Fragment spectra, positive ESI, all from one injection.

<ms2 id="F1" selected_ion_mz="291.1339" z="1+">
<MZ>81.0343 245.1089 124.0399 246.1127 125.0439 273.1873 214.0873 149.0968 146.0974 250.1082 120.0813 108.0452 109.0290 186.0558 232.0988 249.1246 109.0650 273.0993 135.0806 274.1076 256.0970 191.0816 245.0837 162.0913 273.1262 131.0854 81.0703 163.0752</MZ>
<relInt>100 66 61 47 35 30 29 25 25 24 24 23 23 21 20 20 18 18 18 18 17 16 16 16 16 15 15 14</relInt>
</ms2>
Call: Likely formula C15H18N2O4 ([M+H]+, ion C15H19N2O4+). RT = 9.3 min.
Peak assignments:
  81.0343: C5H5O+
  81.0703: C6H9+
  108.0452: C6H6NO+
  109.0290: C6H5O2+
  109.0650: C7H9O+
  120.0813: C8H10N+
  124.0399: C6H6NO2+
  131.0854: C10H11+
  135.0806: C9H11O+
  146.0974: C10H12N+
  149.0968: C10H13O+
  162.0913: C10H12NO+
  163.0752: C10H11O2+
  186.0558: C11H8NO2+
  191.0816: C10H11N2O2+
  214.0873: C13H12NO2+ (loss of C2H7NO2)
  232.0988: C13H14NO3+ (loss of C2H5NO)
  246.1127: C14H16NO3+ (loss of CH3NO)
  249.1246: C13H17N2O3+ (loss of C2H2O)
  250.1082: C13H16NO4+ (loss of C2H3N)
  256.0970: C15H14NO3+ (loss of H2O + NH3)

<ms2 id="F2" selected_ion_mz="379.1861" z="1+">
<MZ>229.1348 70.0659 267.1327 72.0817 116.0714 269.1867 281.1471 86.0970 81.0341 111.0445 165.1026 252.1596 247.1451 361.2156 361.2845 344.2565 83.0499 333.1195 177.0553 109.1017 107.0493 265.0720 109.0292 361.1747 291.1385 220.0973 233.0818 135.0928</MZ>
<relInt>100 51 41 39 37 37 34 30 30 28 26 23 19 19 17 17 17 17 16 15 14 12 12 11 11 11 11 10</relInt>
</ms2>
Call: Neutral losses: C5H8O4 to 247.1451. By mass alone: 165.1026 C9H13N2O+, 135.0928 C8H11N2+, 116.0714 C5H10NO2+, 111.0445 C6H7O2+, 109.1017 C8H13+, 109.0292 C6H5O2+, 107.0493 C7H7O+, 86.0970 C5H12N+, 83.0499 C5H7O+, 81.0341 C5H5O+, 70.0659 C4H8N+. Often a marker: 86.0970 (leucine or isoleucine immonium), 70.0659 (proline immonium); isomers are possible. RT = 9.3 min

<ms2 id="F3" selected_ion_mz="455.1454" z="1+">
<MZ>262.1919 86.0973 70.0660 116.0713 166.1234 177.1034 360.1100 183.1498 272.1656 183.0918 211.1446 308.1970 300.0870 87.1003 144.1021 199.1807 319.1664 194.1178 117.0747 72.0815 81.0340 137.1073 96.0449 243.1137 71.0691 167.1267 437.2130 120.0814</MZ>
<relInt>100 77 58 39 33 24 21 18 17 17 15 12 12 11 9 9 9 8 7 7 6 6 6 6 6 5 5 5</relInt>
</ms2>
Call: By mass alone: 166.1234 C10H16NO+, 120.0814 C8H10N+, 116.0713 C5H10NO2+, 96.0449 C5H6NO+, 86.0973 C5H12N+, 81.0340 C5H5O+, 72.0815 C4H10N+, 70.0660 C4H8N+. Often a marker: 86.0973 (leucine or isoleucine immonium), 70.0660 (proline immonium); isomers are possible. RT = 9.3 min

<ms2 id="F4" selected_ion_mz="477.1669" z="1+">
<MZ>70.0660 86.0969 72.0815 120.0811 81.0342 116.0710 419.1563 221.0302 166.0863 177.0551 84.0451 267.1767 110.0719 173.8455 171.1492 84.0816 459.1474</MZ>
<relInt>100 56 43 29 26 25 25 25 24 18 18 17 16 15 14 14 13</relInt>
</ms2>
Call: By mass alone: 120.0811 C8H10N+, 116.0710 C5H10NO2+, 110.0719 C5H8N3+, 86.0969 C5H12N+, 84.0816 C5H10N+, 84.0451 C4H6NO+, 81.0342 C5H5O+, 72.0815 C4H10N+, 70.0660 C4H8N+. Often a marker: 120.0811 (phenylalanine immonium), 110.0719 (histidine immonium), 86.0969 (leucine or isoleucine immonium); isomers are possible. RT = 9.2 min

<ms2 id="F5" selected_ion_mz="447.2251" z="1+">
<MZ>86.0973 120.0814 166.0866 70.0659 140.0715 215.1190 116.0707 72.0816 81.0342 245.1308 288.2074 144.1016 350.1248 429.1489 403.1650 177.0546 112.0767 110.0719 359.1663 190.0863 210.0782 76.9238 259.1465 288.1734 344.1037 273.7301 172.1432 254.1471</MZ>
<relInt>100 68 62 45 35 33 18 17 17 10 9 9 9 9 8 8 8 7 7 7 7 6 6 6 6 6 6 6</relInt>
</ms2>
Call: By mass alone: 140.0715 C7H10NO2+, 120.0814 C8H10N+, 116.0707 C5H10NO2+, 112.0767 C6H10NO+, 110.0719 C5H8N3+, 86.0973 C5H12N+, 81.0342 C5H5O+, 72.0816 C4H10N+, 70.0659 C4H8N+. Often a marker: 120.0814 (phenylalanine immonium), 86.0973 (leucine or isoleucine immonium), 70.0659 (proline immonium); isomers are possible. RT = 9.3 min

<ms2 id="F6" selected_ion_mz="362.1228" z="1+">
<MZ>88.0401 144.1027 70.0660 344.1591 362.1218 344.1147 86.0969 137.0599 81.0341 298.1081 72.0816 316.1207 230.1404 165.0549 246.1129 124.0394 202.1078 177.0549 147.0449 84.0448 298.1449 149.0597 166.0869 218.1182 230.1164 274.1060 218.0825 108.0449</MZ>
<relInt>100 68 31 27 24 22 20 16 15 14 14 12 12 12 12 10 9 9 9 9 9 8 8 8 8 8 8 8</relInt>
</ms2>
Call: Neutral losses: H2O to 344.1147, CH2O2 + H2O to 298.1081. By mass alone: 144.1027 C7H14NO2+, 124.0394 C6H6NO2+, 108.0449 C6H6NO+, 88.0401 C3H6NO2+, 86.0969 C5H12N+, 84.0448 C4H6NO+, 81.0341 C5H5O+, 72.0816 C4H10N+. Often a marker: 86.0969 (leucine or isoleucine immonium); isomers are possible. RT = 9.3 min

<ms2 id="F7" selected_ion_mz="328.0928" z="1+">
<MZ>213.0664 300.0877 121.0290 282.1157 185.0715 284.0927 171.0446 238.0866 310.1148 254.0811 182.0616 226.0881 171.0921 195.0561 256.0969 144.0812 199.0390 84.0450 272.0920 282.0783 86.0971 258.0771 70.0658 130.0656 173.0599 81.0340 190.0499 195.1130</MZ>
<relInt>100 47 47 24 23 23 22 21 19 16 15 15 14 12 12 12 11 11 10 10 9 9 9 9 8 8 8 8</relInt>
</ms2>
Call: Likely formula C16H13N3O5 ([M+H]+, ion C16H14N3O5+). RT = 9.3 min.
Peak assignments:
  70.0658: C4H8N+
  81.0340: C5H5O+
  84.0450: C4H6NO+
  121.0290: C7H5O2+
  130.0656: C9H8N+
  144.0812: C10H10N+
  171.0446: C11H7O2+
  171.0921: C11H11N2+
  173.0599: C11H9O2+
  182.0616: C12H8NO+
  185.0715: C11H9N2O+
  190.0499: C10H8NO3+
  195.0561: C12H7N2O+
  199.0390: C12H7O3+
  213.0664: C12H9N2O2+
  226.0881: C14H12NO2+
  238.0866: C15H12NO2+ (loss of CH2N2O3)
  258.0771: C14H12NO4+ (loss of C2H2N2O)

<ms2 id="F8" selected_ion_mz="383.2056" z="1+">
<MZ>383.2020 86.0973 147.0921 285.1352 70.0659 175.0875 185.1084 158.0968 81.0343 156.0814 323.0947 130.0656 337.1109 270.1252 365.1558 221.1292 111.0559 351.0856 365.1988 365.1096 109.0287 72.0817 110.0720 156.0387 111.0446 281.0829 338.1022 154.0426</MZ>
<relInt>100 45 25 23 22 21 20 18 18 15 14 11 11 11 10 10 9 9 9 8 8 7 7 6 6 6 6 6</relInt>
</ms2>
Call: By mass alone: 158.0968 C11H12N+, 156.0814 C11H10N+, 147.0921 C9H11N2+, 130.0656 C9H8N+, 111.0559 C5H7N2O+, 111.0446 C6H7O2+, 110.0720 C5H8N3+, 109.0287 C6H5O2+, 86.0973 C5H12N+, 81.0343 C5H5O+, 70.0659 C4H8N+. Often a marker: 130.0656 (indole methylene), 110.0720 (histidine immonium), 86.0973 (leucine or isoleucine immonium); isomers are possible. RT = 9.3 min

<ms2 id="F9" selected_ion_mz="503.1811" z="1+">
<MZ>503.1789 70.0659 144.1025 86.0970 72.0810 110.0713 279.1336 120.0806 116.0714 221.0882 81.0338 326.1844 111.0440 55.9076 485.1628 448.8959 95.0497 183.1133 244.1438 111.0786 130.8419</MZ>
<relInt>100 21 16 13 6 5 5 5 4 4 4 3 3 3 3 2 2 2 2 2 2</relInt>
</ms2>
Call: By mass alone: 144.1025 C7H14NO2+, 116.0714 C5H10NO2+, 110.0713 C5H8N3+, 95.0497 C6H7O+, 86.0970 C5H12N+, 81.0338 C5H5O+, 72.0810 C4H10N+, 70.0659 C4H8N+. Often a marker: 110.0713 (histidine immonium), 86.0970 (leucine or isoleucine immonium), 70.0659 (proline immonium); isomers are possible. RT = 9.2 min

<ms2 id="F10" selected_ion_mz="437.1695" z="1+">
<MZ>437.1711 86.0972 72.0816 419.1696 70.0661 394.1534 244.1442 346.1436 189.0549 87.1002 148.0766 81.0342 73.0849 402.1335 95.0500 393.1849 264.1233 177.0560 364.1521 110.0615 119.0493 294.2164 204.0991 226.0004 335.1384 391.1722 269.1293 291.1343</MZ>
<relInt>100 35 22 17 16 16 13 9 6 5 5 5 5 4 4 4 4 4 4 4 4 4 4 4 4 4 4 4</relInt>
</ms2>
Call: Neutral losses: H2O + NH3 to 402.1335. By mass alone: 119.0493 C8H7O+, 95.0500 C6H7O+, 86.0972 C5H12N+, 81.0342 C5H5O+, 72.0816 C4H10N+. Often a marker: 86.0972 (leucine or isoleucine immonium); isomers are possible. RT = 9.3 min

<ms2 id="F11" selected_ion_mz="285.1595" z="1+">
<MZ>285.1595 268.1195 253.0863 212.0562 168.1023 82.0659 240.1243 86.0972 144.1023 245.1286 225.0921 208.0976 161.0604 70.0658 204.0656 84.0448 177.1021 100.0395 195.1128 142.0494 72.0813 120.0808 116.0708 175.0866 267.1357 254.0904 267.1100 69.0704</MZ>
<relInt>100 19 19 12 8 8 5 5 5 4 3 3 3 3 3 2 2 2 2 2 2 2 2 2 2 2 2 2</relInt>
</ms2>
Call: Best ion formula, uncertain: C17H21N2O2+. RT = 9.3 min

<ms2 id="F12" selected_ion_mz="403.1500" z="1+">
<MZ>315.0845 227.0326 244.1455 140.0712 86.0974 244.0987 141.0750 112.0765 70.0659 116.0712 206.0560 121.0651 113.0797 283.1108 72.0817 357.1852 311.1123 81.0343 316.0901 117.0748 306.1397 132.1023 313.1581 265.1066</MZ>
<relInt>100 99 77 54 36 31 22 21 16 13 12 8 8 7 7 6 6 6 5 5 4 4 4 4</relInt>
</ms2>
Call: By mass alone: 140.0712 C7H10NO2+, 121.0651 C8H9O+, 116.0712 C5H10NO2+, 112.0765 C6H10NO+, 86.0974 C5H12N+, 81.0343 C5H5O+, 70.0659 C4H8N+. Often a marker: 86.0974 (leucine or isoleucine immonium), 70.0659 (proline immonium); isomers are possible. RT = 9.3 min

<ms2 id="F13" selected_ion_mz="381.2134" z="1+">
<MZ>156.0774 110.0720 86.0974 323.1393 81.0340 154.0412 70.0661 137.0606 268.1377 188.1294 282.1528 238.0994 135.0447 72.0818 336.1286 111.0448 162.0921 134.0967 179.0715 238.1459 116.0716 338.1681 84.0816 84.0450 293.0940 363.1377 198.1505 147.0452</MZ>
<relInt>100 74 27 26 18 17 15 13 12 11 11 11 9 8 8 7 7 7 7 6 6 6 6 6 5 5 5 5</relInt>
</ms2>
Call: By mass alone: 156.0774 C6H10N3O2+, 137.0606 C8H9O2+, 134.0967 C9H12N+, 116.0716 C5H10NO2+, 111.0448 C6H7O2+, 110.0720 C5H8N3+, 86.0974 C5H12N+, 84.0816 C5H10N+, 84.0450 C4H6NO+, 81.0340 C5H5O+. Often a marker: 110.0720 (histidine immonium), 86.0974 (leucine or isoleucine immonium); isomers are possible. Formula candidates: C18H29N4O5+ (score 0.16, explains 70%). RT = 9.3 min

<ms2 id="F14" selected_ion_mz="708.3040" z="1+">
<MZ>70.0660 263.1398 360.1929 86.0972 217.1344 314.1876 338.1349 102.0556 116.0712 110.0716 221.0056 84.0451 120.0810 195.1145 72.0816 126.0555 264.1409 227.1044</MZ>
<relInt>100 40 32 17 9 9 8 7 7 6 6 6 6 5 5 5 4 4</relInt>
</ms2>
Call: By mass alone: 120.0810 C8H10N+, 116.0712 C5H10NO2+, 110.0716 C5H8N3+, 102.0556 C4H8NO2+, 86.0972 C5H12N+, 84.0451 C4H6NO+. Often a marker: 86.0972 (leucine or isoleucine immonium); isomers are possible. RT = 9.3 min

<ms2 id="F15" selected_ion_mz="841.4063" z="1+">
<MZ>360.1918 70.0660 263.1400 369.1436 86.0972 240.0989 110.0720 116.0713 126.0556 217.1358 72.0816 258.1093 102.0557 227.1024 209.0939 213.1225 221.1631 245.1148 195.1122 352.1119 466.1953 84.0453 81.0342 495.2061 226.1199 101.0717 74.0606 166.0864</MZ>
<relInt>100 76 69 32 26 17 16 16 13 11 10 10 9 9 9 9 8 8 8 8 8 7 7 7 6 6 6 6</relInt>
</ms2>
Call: By mass alone: 126.0556 C6H8NO2+, 116.0713 C5H10NO2+, 110.0720 C5H8N3+, 102.0557 C4H8NO2+, 101.0717 C4H9N2O+, 86.0972 C5H12N+, 84.0453 C4H6NO+, 81.0342 C5H5O+, 74.0606 C3H8NO+, 72.0816 C4H10N+. Often a marker: 110.0720 (histidine immonium), 86.0972 (leucine or isoleucine immonium); isomers are possible. RT = 9.2 min

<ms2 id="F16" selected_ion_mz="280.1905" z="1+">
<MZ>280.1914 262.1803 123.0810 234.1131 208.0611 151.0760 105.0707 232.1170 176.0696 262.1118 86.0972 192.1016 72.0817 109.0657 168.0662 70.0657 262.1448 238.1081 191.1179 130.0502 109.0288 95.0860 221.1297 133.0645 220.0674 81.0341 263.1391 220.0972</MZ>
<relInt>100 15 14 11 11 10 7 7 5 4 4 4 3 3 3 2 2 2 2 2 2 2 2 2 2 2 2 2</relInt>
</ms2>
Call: The ion is C16H26NO3+. RT = 9.2 min

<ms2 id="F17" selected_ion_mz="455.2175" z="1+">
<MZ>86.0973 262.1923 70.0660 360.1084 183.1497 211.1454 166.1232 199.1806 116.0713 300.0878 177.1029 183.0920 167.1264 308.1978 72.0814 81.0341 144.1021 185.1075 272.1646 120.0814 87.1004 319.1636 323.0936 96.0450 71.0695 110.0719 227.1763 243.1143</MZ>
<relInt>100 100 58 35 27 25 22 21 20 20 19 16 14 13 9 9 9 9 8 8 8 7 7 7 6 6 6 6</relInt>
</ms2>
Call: By mass alone: 166.1232 C10H16NO+, 144.1021 C7H14NO2+, 120.0814 C8H10N+, 116.0713 C5H10NO2+, 110.0719 C5H8N3+, 96.0450 C5H6NO+, 86.0973 C5H12N+, 81.0341 C5H5O+, 72.0814 C4H10N+, 70.0660 C4H8N+. Often a marker: 86.0973 (leucine or isoleucine immonium), 70.0660 (proline immonium); isomers are possible. RT = 9.3 min

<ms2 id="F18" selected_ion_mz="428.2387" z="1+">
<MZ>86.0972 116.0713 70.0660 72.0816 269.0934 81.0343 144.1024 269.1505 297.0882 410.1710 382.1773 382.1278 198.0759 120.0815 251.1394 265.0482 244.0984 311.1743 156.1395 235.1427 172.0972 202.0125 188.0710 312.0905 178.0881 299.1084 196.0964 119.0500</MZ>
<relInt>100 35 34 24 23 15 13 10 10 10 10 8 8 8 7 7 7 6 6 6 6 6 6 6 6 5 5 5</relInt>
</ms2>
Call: By mass alone: 172.0972 C8H14NO3+, 156.1395 C9H18NO+, 144.1024 C7H14NO2+, 120.0815 C8H10N+, 116.0713 C5H10NO2+, 86.0972 C5H12N+, 81.0343 C5H5O+, 72.0816 C4H10N+, 70.0660 C4H8N+. Often a marker: 86.0972 (leucine or isoleucine immonium), 70.0660 (proline immonium); isomers are possible. Formula candidates: C20H34N3O7+ (score 0.33, explains 67%). RT = 9.3 min

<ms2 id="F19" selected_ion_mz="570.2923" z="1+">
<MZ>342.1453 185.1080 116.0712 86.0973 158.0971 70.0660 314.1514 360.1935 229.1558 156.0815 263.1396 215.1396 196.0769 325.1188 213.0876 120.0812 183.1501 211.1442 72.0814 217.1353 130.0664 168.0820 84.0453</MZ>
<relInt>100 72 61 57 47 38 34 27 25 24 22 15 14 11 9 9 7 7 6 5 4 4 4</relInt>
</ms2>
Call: By mass alone: 158.0971 C11H12N+, 156.0815 C11H10N+, 120.0812 C8H10N+, 116.0712 C5H10NO2+, 86.0973 C5H12N+, 72.0814 C4H10N+. RT = 9.3 min

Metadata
Source given for the study: cereal vinegar sediment (food)
Instrument: Q Exactive HF-X
Study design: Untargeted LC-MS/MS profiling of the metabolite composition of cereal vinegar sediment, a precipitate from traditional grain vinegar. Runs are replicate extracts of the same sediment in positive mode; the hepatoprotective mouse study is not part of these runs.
Extract: 80% methanol
Material: cereal vinegar sediment
Method: positive mode, HSS T3, Q Exactive HF-X
Study: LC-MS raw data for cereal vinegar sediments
